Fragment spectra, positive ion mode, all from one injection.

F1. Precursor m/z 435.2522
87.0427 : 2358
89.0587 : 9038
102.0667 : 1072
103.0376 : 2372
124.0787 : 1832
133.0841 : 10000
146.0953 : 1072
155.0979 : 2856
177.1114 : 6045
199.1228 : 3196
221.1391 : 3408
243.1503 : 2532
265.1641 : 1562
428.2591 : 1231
By mass alone: 146.0953 C10H12N+, 89.0587 C4H9O2+. Formula: undetermined. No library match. tR 3.5 min.

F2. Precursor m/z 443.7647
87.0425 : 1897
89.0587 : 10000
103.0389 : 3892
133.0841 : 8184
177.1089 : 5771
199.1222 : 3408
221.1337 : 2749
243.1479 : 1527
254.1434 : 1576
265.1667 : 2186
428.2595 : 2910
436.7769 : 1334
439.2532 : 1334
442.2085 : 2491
By mass alone: 103.0389 C4H7O3+, 89.0587 C4H9O2+. Formula: undetermined. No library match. tR 3.5 min.

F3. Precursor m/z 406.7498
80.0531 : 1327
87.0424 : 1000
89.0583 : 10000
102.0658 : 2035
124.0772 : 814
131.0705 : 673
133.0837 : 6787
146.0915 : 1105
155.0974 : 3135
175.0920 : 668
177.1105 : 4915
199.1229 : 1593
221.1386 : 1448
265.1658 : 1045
By mass alone: 146.0915 C5H12N3O2+, 131.0705 C6H11O3+. Formula: undetermined. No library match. tR 3.4 min.

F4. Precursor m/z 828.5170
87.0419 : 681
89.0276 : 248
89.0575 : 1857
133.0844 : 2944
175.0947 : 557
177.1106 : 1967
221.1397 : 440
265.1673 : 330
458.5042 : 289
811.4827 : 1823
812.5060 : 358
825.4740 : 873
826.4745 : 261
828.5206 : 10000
Best ion formula, uncertain: C36H78NO19+. tR 3.4 min.

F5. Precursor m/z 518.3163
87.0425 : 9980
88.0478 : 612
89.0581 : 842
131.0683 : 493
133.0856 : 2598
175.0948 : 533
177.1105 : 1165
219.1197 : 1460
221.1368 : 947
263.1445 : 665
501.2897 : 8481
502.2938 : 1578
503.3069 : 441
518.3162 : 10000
Best ion formula, uncertain: C22H48NO12+. This scan alone may not settle the call. tR 3.3 min.

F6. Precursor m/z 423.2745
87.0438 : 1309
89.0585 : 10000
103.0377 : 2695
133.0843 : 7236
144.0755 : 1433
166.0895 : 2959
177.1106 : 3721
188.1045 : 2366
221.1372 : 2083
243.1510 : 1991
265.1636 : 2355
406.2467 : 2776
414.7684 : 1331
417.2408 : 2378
Neutral losses: NH3 to 406.2467. By mass alone: 144.0755 C5H10N3O2+, 89.0585 C4H9O2+, 87.0438 C4H7O2+. Formula: undetermined. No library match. tR 3.4 min.

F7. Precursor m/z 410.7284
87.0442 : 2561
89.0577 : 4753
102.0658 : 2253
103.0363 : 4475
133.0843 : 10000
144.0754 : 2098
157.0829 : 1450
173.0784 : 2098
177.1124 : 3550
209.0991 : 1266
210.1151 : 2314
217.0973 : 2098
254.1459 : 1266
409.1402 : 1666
By mass alone: 87.0442 C4H7O2+. Formula: undetermined. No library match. tR 3.4 min.

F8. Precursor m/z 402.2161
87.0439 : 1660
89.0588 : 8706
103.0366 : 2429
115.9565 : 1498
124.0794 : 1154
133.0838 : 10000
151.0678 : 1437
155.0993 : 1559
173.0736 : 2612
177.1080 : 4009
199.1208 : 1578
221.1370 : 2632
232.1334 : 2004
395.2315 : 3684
Likely magnesium adduct ion: MgC12H34N4O9+. tR 3.4 min.

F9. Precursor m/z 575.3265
89.0579 : 4165
133.0850 : 10000
148.0588 : 916
177.1126 : 5811
205.1038 : 2472
219.1213 : 1327 <C10H19O5+>
221.1395 : 2242
249.1313 : 2219 <C11H21O6+>
309.1938 : 1144
371.2219 : 1213
425.2444 : 1190
547.3352 : 1923
548.3295 : 1259
575.3249 : 2998 <C25H51O14+ (precursor)>
The ion is C25H51O14+. This scan alone may not settle the call. tR 3.3 min.
Chance of each structure for C25H50O14 [M+H]+: 6% O=C(O)CCOCCOCCOCCOCCOCCOCCOCCOCCOCCOCCOCCO; 5% O=C(O)CCC(O)COCCOCCOCCOCCOCCOCCOCCOCCOCCOCCO; 5% COC(=O)COCCOCCOCCOCCOCCOCCOCCOCCOCCOCCOCCO; 84% none of these

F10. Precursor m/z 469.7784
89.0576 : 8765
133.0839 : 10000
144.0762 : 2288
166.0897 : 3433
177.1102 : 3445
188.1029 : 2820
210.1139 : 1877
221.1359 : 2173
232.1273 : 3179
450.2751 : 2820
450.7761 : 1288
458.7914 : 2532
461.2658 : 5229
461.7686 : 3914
By mass alone: 144.0762 C5H10N3O2+. Formula: undetermined. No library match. tR 3.5 min.

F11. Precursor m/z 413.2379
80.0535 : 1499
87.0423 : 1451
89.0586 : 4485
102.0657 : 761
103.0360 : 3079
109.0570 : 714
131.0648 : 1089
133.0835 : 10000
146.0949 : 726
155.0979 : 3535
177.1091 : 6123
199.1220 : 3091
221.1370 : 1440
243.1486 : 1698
Likely magnesium adduct ion: MgC15H39N3O6S+. tR 3.5 min.

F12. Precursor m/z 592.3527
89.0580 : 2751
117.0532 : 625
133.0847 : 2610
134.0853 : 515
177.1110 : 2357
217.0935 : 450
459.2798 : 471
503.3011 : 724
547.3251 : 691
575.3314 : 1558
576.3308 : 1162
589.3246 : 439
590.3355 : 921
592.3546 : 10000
Best ion formula, uncertain: C25H54NO14+. This scan alone may not settle the call. tR 3.3 min.

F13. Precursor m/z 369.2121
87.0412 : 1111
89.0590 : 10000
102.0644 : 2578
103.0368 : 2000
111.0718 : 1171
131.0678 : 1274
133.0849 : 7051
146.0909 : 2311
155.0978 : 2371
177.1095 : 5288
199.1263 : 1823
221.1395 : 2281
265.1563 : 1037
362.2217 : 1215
Likely magnesium adduct ion: MgC15H36NO5Cl+. tR 3.4 min.

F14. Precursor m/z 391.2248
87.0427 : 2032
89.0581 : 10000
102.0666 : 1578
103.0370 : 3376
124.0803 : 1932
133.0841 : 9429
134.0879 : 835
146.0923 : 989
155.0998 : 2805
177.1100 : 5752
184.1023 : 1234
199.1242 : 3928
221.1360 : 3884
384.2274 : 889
Likely magnesium adduct ion: MgC14H36N2O7Na+. tR 3.4 min.

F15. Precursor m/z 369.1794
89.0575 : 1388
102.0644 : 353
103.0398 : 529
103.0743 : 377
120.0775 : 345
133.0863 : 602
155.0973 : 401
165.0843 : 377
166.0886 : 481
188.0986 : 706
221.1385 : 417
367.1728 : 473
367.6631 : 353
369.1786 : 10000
Best ion formula, uncertain: C21H25N2O4+. This scan alone may not settle the call. tR 3.3 min.

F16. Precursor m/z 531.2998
89.0596 : 3472 <C4H9O2+>
133.0851 : 10000
161.0773 : 1335
175.0966 : 1626 <C8H15O4+>
177.1084 : 4685
205.0868 : 1141 <C12H13O3+>
207.1113 : 1068
221.1371 : 1650 <C10H21O5+>
270.1224 : 1238
487.2744 : 1068 <C21H43O12+ (C2H4O lost)>
503.3121 : 3640
522.7553 : 1505
523.2468 : 1190
531.2974 : 4951 <C23H47O13+ (precursor)>
Best ion formula, uncertain: C23H47O13+. tR 3.2 min.
Chance of each structure for C23H46O13 [M+H]+: 37% O=C(O)CCOCCOCCOCCOCCOCCOCCOCCOCCOCCOCCO; 4% COC(=O)COCCOCCOCCOCCOCCOCCOCCOCCOCCOCCO; 59% none of these

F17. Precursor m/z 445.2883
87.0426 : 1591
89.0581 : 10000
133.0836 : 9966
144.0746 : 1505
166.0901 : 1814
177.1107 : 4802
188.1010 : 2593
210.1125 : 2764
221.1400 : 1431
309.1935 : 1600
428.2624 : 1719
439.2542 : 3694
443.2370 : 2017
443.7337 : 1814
Neutral losses: NH3 to 428.2624. Formula: undetermined. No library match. tR 3.5 min.

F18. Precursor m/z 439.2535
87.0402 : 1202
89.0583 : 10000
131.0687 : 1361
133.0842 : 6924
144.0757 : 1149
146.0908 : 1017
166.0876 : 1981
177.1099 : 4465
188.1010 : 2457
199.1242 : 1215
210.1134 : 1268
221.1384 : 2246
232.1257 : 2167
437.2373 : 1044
Best ion formula, uncertain: C20H39O10+. This scan alone may not settle the call. Much of the strong signal is not assigned to this ion. tR 3.5 min.

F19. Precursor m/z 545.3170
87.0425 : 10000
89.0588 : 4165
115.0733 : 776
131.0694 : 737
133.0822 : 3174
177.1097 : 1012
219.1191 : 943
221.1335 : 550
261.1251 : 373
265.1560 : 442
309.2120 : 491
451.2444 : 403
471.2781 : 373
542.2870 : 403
Best ion formula, uncertain: C24H49O13+. This scan alone may not settle the call. Much of the strong signal is not assigned to this ion. tR 3.4 min.

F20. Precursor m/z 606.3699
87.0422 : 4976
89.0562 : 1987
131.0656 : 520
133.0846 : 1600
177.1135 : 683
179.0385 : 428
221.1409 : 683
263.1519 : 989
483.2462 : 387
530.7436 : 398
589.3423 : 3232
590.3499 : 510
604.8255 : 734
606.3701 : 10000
Best ion formula, uncertain: C26H56NO14+. This scan alone may not settle the call. tR 3.4 min.

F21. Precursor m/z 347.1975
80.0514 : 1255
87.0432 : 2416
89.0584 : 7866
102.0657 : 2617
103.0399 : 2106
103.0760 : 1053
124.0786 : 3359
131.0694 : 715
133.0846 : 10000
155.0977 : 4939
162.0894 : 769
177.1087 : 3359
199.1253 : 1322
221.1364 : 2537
Likely magnesium adduct ion: MgC18H31N2OS+. tR 3.3 min.

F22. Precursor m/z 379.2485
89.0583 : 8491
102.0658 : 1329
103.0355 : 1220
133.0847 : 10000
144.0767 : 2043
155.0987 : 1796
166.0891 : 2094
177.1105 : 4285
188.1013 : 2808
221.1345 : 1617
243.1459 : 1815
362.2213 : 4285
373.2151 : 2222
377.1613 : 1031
Best ion formula, uncertain: C22H35O5+. This scan alone may not settle the call. tR 3.3 min.

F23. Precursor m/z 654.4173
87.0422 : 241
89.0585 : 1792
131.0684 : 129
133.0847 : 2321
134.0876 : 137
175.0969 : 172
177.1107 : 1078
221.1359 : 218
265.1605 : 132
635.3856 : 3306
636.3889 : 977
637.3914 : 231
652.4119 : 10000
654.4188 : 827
Likely HO-PEG14-OH, OCCOCCOCCOCCOCCOCCOCCOCCOCCOCCOCCOCCOCCOCCO (C28H58O15, [M+NH4]+). What was isolated is the M+2 isotope of that ion. tR 3.2 min.

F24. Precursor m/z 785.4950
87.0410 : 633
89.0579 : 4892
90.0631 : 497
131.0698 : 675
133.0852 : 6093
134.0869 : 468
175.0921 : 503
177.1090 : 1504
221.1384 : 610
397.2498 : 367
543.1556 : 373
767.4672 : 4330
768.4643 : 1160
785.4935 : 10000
Best ion formula, uncertain: C34H74NO18+. What was isolated is the M+1 isotope of that ion. tR 3.4 min.

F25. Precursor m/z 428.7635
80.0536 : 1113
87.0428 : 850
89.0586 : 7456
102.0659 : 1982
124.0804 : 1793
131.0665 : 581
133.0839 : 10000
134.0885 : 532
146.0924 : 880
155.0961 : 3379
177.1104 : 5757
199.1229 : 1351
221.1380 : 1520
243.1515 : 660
By mass alone: 89.0586 C4H9O2+, 87.0428 C4H7O2+. Formula: undetermined. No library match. tR 3.5 min.

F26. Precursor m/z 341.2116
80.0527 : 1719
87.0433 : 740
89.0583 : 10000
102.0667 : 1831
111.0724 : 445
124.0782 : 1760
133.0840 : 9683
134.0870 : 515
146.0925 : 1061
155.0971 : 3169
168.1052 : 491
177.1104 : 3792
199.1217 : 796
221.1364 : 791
Best ion formula, uncertain: C22H29O3+. May be an in-source fragment. Much of the strong signal is not assigned to this ion. tR 3.3 min.

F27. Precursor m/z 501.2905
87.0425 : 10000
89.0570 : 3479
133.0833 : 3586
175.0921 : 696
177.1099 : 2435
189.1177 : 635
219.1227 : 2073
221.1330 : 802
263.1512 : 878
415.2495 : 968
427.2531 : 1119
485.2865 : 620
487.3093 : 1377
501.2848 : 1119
Best ion formula, uncertain: C22H45O12+. This scan alone may not settle the call. Much of the strong signal is not assigned to this ion. tR 3.3 min.

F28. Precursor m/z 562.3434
87.0425 : 4241
88.0456 : 570
89.0586 : 1896 <C4H9O2+>
133.0851 : 1230
177.1113 : 953
219.1200 : 273
263.1467 : 359 <C12H23O6+>
307.1713 : 374
457.2610 : 258 <C20H41O11+ (C4H11NO2 lost)>
545.3163 : 3972 <C24H49O13+ (NH3 lost)>
546.3169 : 842
547.3281 : 258
559.7905 : 326
562.3428 : 10000 <C24H52NO13+ (precursor)>
Likely formula C24H48O13 ([M+NH4]+, ion C24H52NO13+). Likely class: Organooxygen compounds. tR 3.3 min.
Chance of each structure for C24H48O13 [M+NH4]+: 21% CC(=O)OCCOCCOCCOCCOCCOCCOCCOCCOCCOCCOCCO (in silico); 79% none of these

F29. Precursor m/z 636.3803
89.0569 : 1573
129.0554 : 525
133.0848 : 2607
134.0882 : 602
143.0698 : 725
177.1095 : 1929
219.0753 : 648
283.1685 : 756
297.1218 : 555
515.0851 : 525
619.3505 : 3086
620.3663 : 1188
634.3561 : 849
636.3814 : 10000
Best ion formula, uncertain: C27H58NO15+. This scan alone may not settle the call. tR 3.4 min.

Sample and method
Species: Homo sapiens
Mass spectrometer: maXis
Preparation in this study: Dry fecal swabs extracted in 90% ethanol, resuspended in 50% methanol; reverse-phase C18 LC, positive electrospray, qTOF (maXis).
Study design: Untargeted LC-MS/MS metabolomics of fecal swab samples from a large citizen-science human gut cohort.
Clinical group: unhealthy (not otherwise specified)
Extract: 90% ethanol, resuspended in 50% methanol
Material: feces
Study: AmericanGut3K dataset
MassIVE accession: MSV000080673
